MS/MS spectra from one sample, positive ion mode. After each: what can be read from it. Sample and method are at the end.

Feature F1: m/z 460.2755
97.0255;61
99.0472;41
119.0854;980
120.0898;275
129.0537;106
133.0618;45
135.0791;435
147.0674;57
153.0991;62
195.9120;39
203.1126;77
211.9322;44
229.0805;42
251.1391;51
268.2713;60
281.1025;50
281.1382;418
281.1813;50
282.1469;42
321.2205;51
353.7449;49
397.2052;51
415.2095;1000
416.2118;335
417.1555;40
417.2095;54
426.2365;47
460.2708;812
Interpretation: Formula: undetermined. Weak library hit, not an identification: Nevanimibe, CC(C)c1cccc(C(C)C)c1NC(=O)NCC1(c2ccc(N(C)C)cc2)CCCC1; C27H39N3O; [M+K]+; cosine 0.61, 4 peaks. Retention 5.2 min.

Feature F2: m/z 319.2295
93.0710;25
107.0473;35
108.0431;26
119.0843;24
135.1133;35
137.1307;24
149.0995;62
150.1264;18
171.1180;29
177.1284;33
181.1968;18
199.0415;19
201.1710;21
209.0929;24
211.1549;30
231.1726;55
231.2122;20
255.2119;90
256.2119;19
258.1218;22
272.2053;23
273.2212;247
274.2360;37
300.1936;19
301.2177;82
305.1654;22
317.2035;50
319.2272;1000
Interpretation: Tentative composition C20H31O3+. Retention 5.3 min.
Annotated peaks: 93.0710 C7H9+; 107.0473 C7H7O+; 119.0843 C9H11+; 137.1307 C10H17+; 171.1180 C13H15+; 177.1284 C12H17O+; 181.1968 C13H25+; 231.1726 C16H23O+ (C4H8O2 lost); 231.2122 C17H27+ (C3H4O3 lost); 255.2119 C19H27+ (CH2O2 + H2O lost); 273.2212 C19H29O+ (CH2O2 lost); 301.2177 C20H29O2+ (H2O lost); 319.2272 C20H31O3+ precursor
Chance of each structure for C20H30O3 [M+H]+: Isosteviol, CC12CCC3C(CCC4C(C)(C(=O)O)CCCC34C)(CC1=O)C2 0.11; not listed 0.89

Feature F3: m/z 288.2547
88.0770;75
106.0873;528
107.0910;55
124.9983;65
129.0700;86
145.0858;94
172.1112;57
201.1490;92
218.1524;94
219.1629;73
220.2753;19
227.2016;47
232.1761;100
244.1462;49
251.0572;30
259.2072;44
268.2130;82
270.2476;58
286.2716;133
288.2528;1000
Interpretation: [M+H]+ of C16H33NO3; a weak lead is Lauryl diethanolamide, CCCCCCCCCCCC(=O)N(CCO)CCO or something close to it. Likely class: Fatty Acyls. Retention 5.3 min.
Annotated peaks: 88.0770 C4H10NO+; 106.0873 C4H12NO2+; 145.0858 C7H13O3+; 201.1490 C11H21O3+ (C5H13N lost); 227.2016 C14H27O2+ (C2H7NO lost); 288.2528 C16H34NO3+ precursor
Chance of each structure for C16H33NO3 [M+H]+: Lauryl diethanolamide, CCCCCCCCCCCC(=O)N(CCO)CCO 0.40; not listed 0.60

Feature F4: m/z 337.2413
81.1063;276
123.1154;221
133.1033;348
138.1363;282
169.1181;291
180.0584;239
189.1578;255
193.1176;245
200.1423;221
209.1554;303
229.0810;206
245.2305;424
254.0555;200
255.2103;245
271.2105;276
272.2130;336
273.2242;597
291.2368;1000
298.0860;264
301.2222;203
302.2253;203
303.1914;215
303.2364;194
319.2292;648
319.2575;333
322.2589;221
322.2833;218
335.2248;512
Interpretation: The ion is C20H33O4+. A better scan would help confirm this. Much of the strong signal is not assigned to this ion. Retention 5.3 min.

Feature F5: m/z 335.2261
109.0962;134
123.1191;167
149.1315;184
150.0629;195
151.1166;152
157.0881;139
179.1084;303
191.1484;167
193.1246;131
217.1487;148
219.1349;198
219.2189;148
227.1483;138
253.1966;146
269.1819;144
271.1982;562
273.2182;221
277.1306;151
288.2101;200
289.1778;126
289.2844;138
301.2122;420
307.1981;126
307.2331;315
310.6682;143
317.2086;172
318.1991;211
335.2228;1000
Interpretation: Precursor loses NH3 to 318.1991, CO to 307.2331. Formula: undetermined. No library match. Retention 5.4 min.

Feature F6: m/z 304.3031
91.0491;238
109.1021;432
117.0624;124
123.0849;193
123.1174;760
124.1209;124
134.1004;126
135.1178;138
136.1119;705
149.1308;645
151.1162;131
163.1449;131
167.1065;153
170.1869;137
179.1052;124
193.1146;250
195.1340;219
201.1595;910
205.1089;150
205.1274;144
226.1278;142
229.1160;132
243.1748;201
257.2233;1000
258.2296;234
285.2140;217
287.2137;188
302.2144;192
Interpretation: Tentative composition C21H38N+. A better scan would help confirm this. Retention 5.5 min.

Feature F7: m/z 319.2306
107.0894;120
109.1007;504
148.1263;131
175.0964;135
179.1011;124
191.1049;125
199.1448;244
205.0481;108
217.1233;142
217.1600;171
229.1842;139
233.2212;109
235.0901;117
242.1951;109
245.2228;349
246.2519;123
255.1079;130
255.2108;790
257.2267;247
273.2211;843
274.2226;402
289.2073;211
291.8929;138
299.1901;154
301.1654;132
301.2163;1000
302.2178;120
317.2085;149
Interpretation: Candidate ion formulas, none certain: C17H35O3S+ (50% of fragment height). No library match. Retention 5.5 min.

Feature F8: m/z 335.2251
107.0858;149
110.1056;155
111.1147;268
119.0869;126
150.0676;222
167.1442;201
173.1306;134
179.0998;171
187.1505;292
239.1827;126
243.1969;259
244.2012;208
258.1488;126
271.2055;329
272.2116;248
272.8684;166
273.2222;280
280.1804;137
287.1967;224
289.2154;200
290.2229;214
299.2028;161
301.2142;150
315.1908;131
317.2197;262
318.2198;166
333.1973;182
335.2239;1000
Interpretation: Ion C20H31O4+, likely [M+H]+ of C20H30O4; structure open. A better scan would help confirm this. Retention 5.5 min.
Annotated peaks: 107.0858 C8H11+; 119.0869 C9H11+; 167.1442 C11H19O+; 173.1306 C13H17+; 243.1969 C14H27O3+ (C6H4O lost); 271.2055 C19H27O+ (CH2O2 + H2O lost); 273.2222 C19H29O+ (CH2O3 lost); 289.2154 C19H29O2+ (CH2O2 lost); 299.2028 C20H27O2+ (2 H2O lost); 335.2239 C20H31O4+ precursor

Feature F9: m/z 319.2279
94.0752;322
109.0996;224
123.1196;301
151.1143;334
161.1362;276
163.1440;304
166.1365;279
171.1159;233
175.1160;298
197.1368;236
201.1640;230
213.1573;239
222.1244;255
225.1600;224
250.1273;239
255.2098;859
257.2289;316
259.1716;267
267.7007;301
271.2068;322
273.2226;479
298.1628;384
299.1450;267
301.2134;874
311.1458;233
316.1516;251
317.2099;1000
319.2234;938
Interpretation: Tentative composition C20H31O3+. Retention 5.5 min.

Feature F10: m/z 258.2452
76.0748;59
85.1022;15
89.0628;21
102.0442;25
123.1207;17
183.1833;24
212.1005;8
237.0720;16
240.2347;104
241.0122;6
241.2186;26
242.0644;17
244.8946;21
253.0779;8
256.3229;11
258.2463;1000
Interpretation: Precursor loses NH3 to 241.2186, H2O to 240.2347. Small ions: 85.1022 C6H13+. Candidate ion formulas, none certain: C15H32NO2+ (39% of fragment height). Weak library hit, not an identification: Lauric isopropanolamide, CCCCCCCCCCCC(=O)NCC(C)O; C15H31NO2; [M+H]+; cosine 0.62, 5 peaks. Retention 5.5 min.

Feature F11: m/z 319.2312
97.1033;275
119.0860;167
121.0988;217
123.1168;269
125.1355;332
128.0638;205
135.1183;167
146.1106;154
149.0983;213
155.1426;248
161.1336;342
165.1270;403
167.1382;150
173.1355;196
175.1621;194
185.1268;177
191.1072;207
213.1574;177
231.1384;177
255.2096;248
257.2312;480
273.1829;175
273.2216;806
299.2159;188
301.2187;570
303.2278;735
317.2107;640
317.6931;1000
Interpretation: Precursor loses H2O to 301.2187. Small ions: 135.1183 C10H15+. Formula: undetermined. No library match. Retention 5.6 min.

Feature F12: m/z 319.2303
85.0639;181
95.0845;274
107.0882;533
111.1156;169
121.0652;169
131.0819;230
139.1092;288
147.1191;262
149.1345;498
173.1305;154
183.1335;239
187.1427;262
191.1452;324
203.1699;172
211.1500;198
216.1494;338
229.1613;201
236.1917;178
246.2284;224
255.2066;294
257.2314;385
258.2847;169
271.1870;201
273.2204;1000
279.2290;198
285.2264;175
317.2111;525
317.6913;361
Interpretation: The ion is C20H31O3+. A better scan would help confirm this. Retention 5.6 min.

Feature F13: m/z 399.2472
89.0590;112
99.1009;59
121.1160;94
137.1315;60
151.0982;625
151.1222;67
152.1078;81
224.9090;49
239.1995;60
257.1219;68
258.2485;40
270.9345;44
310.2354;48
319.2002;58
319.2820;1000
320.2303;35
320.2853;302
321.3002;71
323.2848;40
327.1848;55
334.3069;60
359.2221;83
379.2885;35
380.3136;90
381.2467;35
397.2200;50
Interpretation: Precursor loses HPO3 to 319.2820. Small ions: 89.0590 C4H9O2+. Formula: undetermined. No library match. Retention 5.7 min.

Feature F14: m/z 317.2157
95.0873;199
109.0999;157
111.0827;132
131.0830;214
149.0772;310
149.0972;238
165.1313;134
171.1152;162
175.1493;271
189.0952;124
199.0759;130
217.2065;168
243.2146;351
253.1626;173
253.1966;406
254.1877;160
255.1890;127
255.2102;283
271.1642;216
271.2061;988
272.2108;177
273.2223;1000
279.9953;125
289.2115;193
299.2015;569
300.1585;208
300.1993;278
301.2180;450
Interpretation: Precursor loses C2H2O3 to 243.2146. Small ions: 95.0873 C7H11+. Candidate ion formulas, none certain: C17H33O3S+ (62% of fragment height). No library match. Retention 5.8 min.

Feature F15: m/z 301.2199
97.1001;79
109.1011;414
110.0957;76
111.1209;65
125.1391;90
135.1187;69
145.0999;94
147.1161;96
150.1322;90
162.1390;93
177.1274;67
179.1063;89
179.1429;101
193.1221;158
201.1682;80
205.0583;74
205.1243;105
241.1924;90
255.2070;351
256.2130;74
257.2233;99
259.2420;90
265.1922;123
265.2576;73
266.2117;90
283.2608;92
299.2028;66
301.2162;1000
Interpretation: Small ions: 97.1001 C7H13+. Candidate ion formulas, none certain: C14H29N4O3+ (68% of fragment height). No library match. Retention 5.9 min.

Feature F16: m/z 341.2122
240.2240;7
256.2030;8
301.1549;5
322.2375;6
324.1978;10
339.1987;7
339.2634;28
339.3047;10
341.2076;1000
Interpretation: Tentative composition C20H30NaO3+. A better scan would help confirm this. Retention 5.9 min.

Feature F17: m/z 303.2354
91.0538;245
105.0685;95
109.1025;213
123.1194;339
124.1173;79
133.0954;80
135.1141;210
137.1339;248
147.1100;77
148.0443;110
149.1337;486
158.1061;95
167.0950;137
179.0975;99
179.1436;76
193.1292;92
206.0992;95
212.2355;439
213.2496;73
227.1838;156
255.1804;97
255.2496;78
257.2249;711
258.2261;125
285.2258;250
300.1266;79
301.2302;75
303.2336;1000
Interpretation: The ion is C20H31O2+. A better scan would help confirm this. Retention 6.1 min.

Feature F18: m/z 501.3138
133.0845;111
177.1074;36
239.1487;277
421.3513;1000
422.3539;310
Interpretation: [M+H]+ of C23H48O9S; a weak lead is CCCCCCCCCCCCCOCCOCCOCCOCCOCCOS(=O)(=O)O or something close to it. A better scan would help confirm this. Retention 6.1 min.
Annotated peaks: 133.0845 C6H13O3+; 421.3513 C23H49O6+ (SO3 lost)
Chance of each structure for C23H48O9S [M+H]+: CCCCCCCCCCCCCOCCOCCOCCOCCOCCOS(=O)(=O)O 0.56; not listed 0.44

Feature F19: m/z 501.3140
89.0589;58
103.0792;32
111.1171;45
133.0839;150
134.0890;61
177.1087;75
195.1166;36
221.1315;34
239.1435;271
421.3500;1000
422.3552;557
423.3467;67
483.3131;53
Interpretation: [M+H]+ of C23H48O9S; a weak lead is CCCCCCCCCCCCCOCCOCCOCCOCCOCCOS(=O)(=O)O or something close to it. A better scan would help confirm this. Retention 6.2 min.
Annotated peaks: 89.0589 C4H9O2+; 111.1171 C8H15+; 133.0839 C6H13O3+; 421.3500 C23H49O6+ (SO3 lost)
Chance of each structure for C23H48O9S [M+H]+: CCCCCCCCCCCCCOCCOCCOCCOCCOCCOS(=O)(=O)O 0.58; not listed 0.42

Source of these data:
Organism: Homo sapiens
Acquired on: maXis
Preparation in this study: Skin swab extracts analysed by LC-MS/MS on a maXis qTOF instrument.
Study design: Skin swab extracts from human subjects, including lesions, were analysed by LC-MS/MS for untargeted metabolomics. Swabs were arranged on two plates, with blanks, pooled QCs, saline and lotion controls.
Sample: material: skin swab extract
Study: skin swabs
